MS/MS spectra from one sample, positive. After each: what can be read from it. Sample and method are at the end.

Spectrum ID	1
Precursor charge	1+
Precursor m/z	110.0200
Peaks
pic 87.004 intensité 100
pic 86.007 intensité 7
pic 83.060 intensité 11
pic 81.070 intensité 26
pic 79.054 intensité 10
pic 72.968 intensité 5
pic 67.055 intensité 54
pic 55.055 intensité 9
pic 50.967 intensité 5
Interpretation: No confident match or formula. RT 3.7 min.

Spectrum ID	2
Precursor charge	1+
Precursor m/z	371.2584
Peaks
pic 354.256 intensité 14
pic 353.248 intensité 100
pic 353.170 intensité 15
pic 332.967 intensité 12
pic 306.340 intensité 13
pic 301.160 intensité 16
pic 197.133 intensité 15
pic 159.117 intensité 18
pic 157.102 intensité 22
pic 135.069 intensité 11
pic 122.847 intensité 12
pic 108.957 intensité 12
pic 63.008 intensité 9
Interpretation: Tentative composition C24H35O3+. Confidence 0.82. RT 4.0 min.
Peaks: m/z 354.256 C24H34O2+•; m/z 353.248 C24H33O2+; m/z 197.133 C15H17+; m/z 159.117 C12H15+; m/z 157.102 C12H13+; m/z 63.008 CH3O3+

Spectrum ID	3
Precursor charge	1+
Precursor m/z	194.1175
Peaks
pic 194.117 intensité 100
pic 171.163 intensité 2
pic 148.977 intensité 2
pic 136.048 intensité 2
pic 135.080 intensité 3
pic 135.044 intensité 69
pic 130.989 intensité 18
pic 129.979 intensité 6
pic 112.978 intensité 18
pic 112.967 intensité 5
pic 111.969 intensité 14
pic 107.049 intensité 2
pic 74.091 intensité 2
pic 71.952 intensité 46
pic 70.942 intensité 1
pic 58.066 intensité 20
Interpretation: Ion C11H16NO2+, likely [M]+ of C11H16NO2; structure open. RT 4.0 min.

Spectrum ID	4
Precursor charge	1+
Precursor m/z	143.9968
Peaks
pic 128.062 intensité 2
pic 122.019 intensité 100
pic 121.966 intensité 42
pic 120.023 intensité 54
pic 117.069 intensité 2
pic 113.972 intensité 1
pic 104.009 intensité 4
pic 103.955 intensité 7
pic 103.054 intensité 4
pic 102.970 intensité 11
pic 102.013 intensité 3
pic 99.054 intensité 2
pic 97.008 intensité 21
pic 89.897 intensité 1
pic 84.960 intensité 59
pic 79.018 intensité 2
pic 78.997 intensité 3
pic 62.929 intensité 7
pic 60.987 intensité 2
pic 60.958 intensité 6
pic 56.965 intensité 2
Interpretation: Likely inorganic or metal-containing ion. A better scan would help confirm this. Confidence 0.78. RT 4.1 min.

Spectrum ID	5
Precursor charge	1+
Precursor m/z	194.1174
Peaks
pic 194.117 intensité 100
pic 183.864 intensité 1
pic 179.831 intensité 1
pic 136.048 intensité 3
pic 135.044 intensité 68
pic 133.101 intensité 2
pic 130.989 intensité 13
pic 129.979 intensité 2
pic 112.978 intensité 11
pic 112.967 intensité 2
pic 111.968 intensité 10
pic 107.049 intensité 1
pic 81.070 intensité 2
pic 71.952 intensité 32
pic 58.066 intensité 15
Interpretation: Ion C11H16NO2+, likely [M]+ of C11H16NO2; structure open. Confidence 0.81. RT 4.3 min.
Peaks: m/z 194.117 C11H16NO2+ precursor; m/z 135.044 C8H7O2+; m/z 58.066 C3H8N+
Candidates for C11H16NO2 [M]+, with the chance of each: (4-carboxyphenyl)methyl-trimethylazanium, C[N+](C)(C)Cc1ccc(C(=O)O)cc1: 0.48; (3-carboxyphenyl)methyl-trimethylazanium, C[N+](C)(C)Cc1cccc(C(=O)O)c1: 0.03; something else: 0.49

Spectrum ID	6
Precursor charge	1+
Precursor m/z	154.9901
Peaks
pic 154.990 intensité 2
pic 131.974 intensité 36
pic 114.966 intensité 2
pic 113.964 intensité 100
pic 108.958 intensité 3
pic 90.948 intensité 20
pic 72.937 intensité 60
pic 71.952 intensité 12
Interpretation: Likely inorganic or metal-containing ion. Confidence 0.80. RT 4.4 min.

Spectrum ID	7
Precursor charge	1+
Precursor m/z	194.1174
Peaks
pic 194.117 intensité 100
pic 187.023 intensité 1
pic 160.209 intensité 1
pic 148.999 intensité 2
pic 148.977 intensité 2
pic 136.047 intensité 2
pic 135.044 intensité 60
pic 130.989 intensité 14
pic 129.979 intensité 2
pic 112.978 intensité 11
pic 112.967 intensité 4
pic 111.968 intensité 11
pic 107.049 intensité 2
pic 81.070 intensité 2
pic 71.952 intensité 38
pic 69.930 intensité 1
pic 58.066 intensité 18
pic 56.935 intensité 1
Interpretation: Ion C11H16NO2+, likely [M]+ of C11H16NO2; structure open. Confidence 0.81. RT 4.5 min.
Peaks: m/z 194.117 C11H16NO2+ precursor; m/z 135.044 C8H7O2+; m/z 58.066 C3H8N+
Candidates for C11H16NO2 [M]+, with the chance of each: (4-carboxyphenyl)methyl-trimethylazanium, C[N+](C)(C)Cc1ccc(C(=O)O)cc1: 0.48; (3-carboxyphenyl)methyl-trimethylazanium, C[N+](C)(C)Cc1cccc(C(=O)O)c1: 0.03; something else: 0.49

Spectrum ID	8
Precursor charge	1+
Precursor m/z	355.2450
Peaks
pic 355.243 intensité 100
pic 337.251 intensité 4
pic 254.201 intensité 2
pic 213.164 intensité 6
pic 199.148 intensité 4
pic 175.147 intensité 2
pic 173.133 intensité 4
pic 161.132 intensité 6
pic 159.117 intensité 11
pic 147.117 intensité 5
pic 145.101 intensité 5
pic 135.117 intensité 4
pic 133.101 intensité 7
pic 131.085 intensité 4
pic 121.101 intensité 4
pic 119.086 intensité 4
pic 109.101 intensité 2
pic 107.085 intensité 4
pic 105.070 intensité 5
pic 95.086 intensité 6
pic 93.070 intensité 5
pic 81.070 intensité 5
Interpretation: Low-mass fragments fit 173.133 C13H17+, 161.132 C12H17+, 159.117 C12H15+, 147.117 C11H15+, 145.101 C11H13+, 135.117 C10H15+, 133.101 C10H13+, 131.085 C10H11+, 121.101 C9H13+, 119.086 C9H11+, 109.101 C8H13+, 107.085 C8H11+, 105.070 C8H9+, 95.086 C7H11+, 93.070 C7H9+, 81.070 C6H9+. Tentative formulas, best first: C18H36NaO5+ (score 0.09, explains 95%). RT 4.5 min.

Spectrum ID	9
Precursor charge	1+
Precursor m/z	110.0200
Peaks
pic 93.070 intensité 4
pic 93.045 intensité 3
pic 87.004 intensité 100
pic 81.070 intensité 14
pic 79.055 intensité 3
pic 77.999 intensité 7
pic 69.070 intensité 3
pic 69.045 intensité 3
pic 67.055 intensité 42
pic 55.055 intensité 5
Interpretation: No annotation. RT 4.6 min.

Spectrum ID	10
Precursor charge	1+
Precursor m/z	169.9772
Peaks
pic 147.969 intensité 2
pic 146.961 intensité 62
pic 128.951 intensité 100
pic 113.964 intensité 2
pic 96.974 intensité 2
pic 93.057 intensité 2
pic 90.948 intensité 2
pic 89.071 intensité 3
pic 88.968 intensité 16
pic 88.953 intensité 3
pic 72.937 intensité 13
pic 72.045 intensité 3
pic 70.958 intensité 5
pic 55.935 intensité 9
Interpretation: Likely inorganic or metal-containing ion. Confidence 0.80. RT 4.7 min.

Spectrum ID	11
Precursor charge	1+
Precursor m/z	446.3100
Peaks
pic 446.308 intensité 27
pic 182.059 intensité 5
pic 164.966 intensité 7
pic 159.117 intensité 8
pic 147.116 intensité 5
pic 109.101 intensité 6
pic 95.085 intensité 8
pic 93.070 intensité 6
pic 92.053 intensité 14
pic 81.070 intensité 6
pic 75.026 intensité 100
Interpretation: Tentative composition C27H44NO2S+. Confidence 0.51. RT 4.7 min.
Peaks: m/z 446.308 C27H44NO2S+ precursor; m/z 182.059 C12H8NO+; m/z 159.117 C12H15+; m/z 109.101 C8H13+; m/z 95.085 C7H11+; m/z 93.070 C7H9+; m/z 92.053 C3H10NS+; m/z 81.070 C6H9+; m/z 75.026 C3H7S+
Candidates for C27H45NO3S [M+H-H2O]+, with the chance of each: CSCCNC(=O)CCC(C)C1CCC2C3C(=O)CC4CC(O)CCC4(C)C3CCC12C (in silico): 0.14; something else: 0.86

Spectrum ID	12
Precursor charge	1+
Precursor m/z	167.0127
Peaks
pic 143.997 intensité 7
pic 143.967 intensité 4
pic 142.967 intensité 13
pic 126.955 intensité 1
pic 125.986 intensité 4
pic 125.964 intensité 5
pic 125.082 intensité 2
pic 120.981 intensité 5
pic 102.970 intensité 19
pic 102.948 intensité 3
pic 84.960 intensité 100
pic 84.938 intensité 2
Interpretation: Likely inorganic or metal-containing ion. Confidence 0.80. RT 4.7 min.

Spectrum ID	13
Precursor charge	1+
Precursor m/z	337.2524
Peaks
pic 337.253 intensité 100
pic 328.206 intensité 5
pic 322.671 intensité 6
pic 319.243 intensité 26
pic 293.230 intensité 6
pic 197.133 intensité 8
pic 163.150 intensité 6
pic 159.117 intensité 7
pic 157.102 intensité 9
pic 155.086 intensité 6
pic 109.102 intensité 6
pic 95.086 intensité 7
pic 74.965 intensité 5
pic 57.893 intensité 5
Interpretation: Tentative composition C24H33O+. Confidence 0.78. RT 4.7 min.
Peaks: m/z 337.253 C24H33O+ precursor; m/z 319.243 C24H31+; m/z 197.133 C15H17+; m/z 159.117 C12H15+; m/z 157.102 C12H13+; m/z 155.086 C12H11+; m/z 109.102 C8H13+; m/z 95.086 C7H11+
Candidates for C24H32O [M+H]+, with the chance of each: C=CC=C(C)C=CC=C(C)C=CC1=C(C)CCC(=CC(C)=O)C1(C)C: 0.07; 2-benzyl-1-phenylundec-4-en-3-ol, CCCCCCC=CC(O)C(Cc1ccccc1)Cc1ccccc1: 0.04; something else: 0.89

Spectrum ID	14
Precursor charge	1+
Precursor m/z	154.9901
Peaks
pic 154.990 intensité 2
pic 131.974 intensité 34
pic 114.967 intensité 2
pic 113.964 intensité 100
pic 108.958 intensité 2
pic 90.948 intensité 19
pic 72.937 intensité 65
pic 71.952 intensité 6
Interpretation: Likely inorganic or metal-containing ion. Confidence 0.80. RT 4.8 min.

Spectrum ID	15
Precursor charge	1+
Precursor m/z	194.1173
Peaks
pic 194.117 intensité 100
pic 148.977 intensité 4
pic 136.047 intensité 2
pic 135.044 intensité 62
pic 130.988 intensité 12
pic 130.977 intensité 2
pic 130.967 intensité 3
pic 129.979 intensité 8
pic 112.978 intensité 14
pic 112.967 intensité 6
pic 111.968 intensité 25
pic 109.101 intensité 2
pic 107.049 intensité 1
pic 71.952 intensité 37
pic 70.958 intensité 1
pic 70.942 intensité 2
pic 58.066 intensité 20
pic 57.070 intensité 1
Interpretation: Ion C11H16NO2+, likely [M]+ of C11H16NO2; structure open. RT 4.8 min.

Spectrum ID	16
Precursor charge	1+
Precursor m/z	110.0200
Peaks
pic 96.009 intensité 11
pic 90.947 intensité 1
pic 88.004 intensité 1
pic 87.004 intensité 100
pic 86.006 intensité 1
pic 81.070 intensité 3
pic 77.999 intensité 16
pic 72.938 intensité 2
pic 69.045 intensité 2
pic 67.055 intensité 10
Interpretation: Probably not a sample metabolite as such: magnesium adduct ion, MgC2H4N3O+. A better scan would help confirm this. Confidence 0.90. RT 4.9 min.

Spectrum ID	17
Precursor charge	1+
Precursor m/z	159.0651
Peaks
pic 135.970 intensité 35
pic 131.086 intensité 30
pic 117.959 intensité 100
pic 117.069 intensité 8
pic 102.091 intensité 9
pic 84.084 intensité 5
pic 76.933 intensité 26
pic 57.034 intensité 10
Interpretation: Likely inorganic or metal-containing ion. A better scan would help confirm this. Confidence 0.78. RT 4.9 min.

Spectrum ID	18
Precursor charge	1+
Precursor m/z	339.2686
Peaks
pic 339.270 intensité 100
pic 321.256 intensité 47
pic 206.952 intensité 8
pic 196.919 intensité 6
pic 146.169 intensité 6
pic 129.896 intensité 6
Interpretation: Composition C24H35O+; not identified further. A better scan would help confirm this. Confidence 0.95. RT 5.0 min.
Peaks: m/z 339.270 C24H35O+ precursor; m/z 321.256 C24H33+
Candidates for C24H34O [M+H]+, with the chance of each: CC1(C)C=CC(C)(C)C=C2C(=C1)CCC1C2CCC2(C)C(=O)CCC12: 0.08; C=C1CCC2(CCC3C4C=CC5=CC(C)CCC5(C)C4CCC32C)O1: 0.04; CC12CCCC1C1CCC3CCCC(O)(c4ccccc4)C3C1CC2: 0.03; something else: 0.85

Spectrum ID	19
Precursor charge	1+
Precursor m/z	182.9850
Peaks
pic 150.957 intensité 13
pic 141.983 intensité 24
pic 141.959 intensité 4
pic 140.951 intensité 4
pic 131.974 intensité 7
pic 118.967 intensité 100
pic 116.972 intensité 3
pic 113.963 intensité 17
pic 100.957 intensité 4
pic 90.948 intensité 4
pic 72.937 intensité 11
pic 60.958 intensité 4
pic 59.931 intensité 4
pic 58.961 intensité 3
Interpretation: Likely inorganic or metal-containing ion. Confidence 0.80. RT 5.0 min.

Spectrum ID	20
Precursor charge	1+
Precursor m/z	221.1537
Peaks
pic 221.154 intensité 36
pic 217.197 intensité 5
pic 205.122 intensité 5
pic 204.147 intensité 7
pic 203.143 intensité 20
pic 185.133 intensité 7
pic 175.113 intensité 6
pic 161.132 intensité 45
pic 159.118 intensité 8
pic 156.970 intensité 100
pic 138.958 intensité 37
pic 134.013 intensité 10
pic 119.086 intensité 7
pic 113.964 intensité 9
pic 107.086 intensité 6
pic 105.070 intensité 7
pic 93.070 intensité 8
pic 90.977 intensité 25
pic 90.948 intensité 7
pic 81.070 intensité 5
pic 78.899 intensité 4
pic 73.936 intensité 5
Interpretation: Tentative composition C14H21O2+. Much of the strong signal is not assigned to this ion. RT 5.0 min.

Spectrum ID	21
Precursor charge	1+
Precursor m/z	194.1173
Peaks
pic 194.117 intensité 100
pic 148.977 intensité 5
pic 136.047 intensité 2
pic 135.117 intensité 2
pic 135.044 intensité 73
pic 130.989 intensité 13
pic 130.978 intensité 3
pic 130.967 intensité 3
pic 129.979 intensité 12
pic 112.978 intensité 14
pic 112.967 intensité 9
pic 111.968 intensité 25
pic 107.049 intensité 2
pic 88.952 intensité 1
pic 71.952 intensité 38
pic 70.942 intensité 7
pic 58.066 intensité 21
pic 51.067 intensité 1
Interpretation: Ion C11H16NO2+, likely [M]+ of C11H16NO2; structure open. RT 5.0 min.

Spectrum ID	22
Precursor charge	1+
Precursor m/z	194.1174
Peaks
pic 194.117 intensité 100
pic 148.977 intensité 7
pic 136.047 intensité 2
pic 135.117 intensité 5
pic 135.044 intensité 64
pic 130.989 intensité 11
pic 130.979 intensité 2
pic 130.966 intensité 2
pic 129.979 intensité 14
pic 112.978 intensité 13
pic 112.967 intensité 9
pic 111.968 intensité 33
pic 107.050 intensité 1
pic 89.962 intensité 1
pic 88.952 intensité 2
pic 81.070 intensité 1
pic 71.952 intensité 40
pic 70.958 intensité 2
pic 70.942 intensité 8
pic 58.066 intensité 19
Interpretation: Ion C11H16NO2+, likely [M]+ of C11H16NO2; structure open. RT 5.2 min.

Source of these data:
Organism: Rattus norvegicus
Instrument: Q Exactive
Study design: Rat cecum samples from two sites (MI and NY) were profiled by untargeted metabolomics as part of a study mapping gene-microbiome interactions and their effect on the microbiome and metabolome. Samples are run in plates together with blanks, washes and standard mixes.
Extract: 50% MeOH
Material: cecum
Method: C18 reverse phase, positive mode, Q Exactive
Setting: site MI
Dataset: CMI - SEED - Cecum Metabolomics
